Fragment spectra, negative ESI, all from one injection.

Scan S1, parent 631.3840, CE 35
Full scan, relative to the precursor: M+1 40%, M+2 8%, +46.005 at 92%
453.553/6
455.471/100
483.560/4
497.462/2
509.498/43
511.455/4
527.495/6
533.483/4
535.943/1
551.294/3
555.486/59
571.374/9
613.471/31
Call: Ion formula probably C36H55O9-. Another ion of the same compound would help confirm this. Much of the strong signal is not assigned to this ion. RT 80.4 min.

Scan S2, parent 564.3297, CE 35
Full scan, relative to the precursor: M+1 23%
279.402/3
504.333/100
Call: Ion formula probably C27H51NO9P-. A better scan would help confirm this. RT 83.0 min.

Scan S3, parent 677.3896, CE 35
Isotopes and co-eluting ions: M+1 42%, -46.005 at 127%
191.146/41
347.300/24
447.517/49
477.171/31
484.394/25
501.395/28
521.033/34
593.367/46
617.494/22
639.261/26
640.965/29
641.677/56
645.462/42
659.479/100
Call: Ion formula probably C37H57O11-. Much of the strong signal is not assigned to this ion. RT 80.5 min.

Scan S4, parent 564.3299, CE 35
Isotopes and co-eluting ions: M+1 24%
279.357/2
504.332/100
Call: The ion is C27H51NO9P-. A better scan would help confirm this. RT 82.6 min.

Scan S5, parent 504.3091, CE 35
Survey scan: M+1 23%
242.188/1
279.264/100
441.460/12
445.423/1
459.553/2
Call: The ion is C25H47NO7P-. A better scan would help confirm this. RT 82.9 min.

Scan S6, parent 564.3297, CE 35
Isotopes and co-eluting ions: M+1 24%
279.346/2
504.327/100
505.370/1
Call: The ion is C27H51NO9P-. A better scan would help confirm this. RT 82.7 min.

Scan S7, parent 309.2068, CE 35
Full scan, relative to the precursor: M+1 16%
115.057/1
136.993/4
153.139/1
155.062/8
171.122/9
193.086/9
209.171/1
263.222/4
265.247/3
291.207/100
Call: Ion formula probably C18H29O4-. A better scan would help confirm this. Much of the strong signal is not assigned to this ion. RT 83.9 min.

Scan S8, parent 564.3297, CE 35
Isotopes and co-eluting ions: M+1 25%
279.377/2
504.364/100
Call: The ion is C27H51NO9P-. A better scan would help confirm this. Much of the strong signal is not assigned to this ion. RT 82.7 min.

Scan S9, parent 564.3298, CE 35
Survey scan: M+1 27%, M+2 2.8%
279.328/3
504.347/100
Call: Ion C27H51NO9P-, likely [M+HCOO]- of C26H50NO7P; structure open. Class: Glycerophospholipids. A better scan would help confirm this. Confidence 0.76. RT 82.6 min.

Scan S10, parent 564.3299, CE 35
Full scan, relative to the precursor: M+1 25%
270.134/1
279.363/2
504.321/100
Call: Ion formula probably C27H51NO9P-. A better scan would help confirm this. Confidence 0.84. RT 83.2 min.

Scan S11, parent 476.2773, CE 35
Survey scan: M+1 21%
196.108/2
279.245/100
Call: Tentatively the lipid LPE 18:2 (C23H44NO7P, [M-H]-). A better scan would help confirm this. Confidence 0.69. RT 80.0 min.

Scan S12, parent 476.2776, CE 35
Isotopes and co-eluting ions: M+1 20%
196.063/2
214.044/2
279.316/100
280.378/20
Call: The ion is C23H43NO7P-. A better scan would help confirm this. RT 80.2 min.

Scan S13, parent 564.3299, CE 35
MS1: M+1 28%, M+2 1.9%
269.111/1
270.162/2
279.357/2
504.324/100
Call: Ion C27H51NO9P-, likely [M+HCOO]- of C26H50NO7P; structure open. Class: Glycerophospholipids. A better scan would help confirm this. Confidence 0.76. RT 82.5 min.

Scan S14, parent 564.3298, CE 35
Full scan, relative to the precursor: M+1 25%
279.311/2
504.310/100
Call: Ion formula probably C27H51NO9P-. A better scan would help confirm this. Confidence 0.84. RT 83.1 min.
Peaks: 504.310: C25H47NO7P-

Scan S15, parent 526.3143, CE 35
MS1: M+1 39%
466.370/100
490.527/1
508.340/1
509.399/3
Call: Ion formula probably C24H49NO9P-. A better scan would help confirm this. Much of the strong signal is not assigned to this ion. RT 83.8 min.

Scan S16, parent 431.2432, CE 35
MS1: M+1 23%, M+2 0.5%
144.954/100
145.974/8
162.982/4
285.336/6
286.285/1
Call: The ion is C25H35O6-. A better scan would help confirm this. Much of the strong signal is not assigned to this ion. RT 83.2 min.

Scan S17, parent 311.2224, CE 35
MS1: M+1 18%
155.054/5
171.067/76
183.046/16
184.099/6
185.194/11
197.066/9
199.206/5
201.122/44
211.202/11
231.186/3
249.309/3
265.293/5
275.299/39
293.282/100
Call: Ion formula probably C18H31O4-. Much of the strong signal is not assigned to this ion. RT 80.3 min.

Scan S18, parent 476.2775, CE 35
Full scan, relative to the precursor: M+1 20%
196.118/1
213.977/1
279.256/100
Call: Ion C23H43NO7P-, likely [M-H]- of C23H44NO7P; structure open. Class: Glycerophospholipids. A better scan would help confirm this. Confidence 0.93. RT 80.1 min.

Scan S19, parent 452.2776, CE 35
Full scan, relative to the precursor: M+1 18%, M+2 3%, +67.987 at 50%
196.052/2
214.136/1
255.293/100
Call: Tentatively the lipid LPE 16:0 (C21H44NO7P, [M-H]-). A better scan would help confirm this. Confidence 0.61. RT 83.9 min.

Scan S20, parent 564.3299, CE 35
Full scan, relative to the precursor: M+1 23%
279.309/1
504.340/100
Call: The ion is C27H51NO9P-. A better scan would help confirm this. Much of the strong signal is not assigned to this ion. RT 82.6 min.

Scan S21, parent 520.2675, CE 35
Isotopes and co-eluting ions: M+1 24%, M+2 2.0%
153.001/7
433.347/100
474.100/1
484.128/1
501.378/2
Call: Ion formula probably C24H43NO9P-. A better scan would help confirm this. Much of the strong signal is not assigned to this ion. RT 83.7 min.

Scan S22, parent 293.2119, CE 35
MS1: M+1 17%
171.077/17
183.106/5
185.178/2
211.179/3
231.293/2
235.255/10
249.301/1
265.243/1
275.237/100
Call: Ion formula probably C18H29O3-. A better scan would help confirm this. Much of the strong signal is not assigned to this ion. RT 83.3 min.

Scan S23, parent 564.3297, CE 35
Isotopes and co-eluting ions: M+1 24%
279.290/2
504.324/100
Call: Ion C27H51NO9P-, likely [M+HCOO]- of C26H50NO7P; structure open. Class: Glycerophospholipids. A better scan would help confirm this. Confidence 0.76. RT 82.8 min.

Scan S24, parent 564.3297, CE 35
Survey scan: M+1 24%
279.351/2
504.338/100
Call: Ion formula probably C27H51NO9P-. A better scan would help confirm this. Much of the strong signal is not assigned to this ion. RT 83.1 min.

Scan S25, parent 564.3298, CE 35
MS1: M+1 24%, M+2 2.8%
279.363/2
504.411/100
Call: The ion is C27H51NO9P-. A better scan would help confirm this. Much of the strong signal is not assigned to this ion. RT 82.7 min.

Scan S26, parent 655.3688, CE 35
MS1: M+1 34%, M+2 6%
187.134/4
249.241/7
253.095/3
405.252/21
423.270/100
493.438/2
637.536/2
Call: Ion formula probably C34H55O12-. A better scan would help confirm this. Much of the strong signal is not assigned to this ion. RT 82.2 min.

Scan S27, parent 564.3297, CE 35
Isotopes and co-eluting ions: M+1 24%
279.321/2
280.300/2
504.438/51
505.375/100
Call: The ion is C27H51NO9P-. A better scan would help confirm this. Much of the strong signal is not assigned to this ion. RT 82.8 min.

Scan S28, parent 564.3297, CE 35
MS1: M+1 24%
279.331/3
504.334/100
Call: The ion is C27H51NO9P-. A better scan would help confirm this. RT 82.8 min.

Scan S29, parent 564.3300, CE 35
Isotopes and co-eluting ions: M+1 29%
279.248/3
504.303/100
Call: The ion is C27H51NO9P-. A better scan would help confirm this. Much of the strong signal is not assigned to this ion. RT 82.5 min.

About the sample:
Listed for the study as a whole: Petroselinum crispum, blank sample
MS platform: LTQ-FT (Thermo Fisher Scientific)
Run details: organism: Petroselinum crispum; tissue: shoot; cultivar: Paramount; treatment: cultivation shelf grown
Title: LC-MS analysis of parsley
Accession: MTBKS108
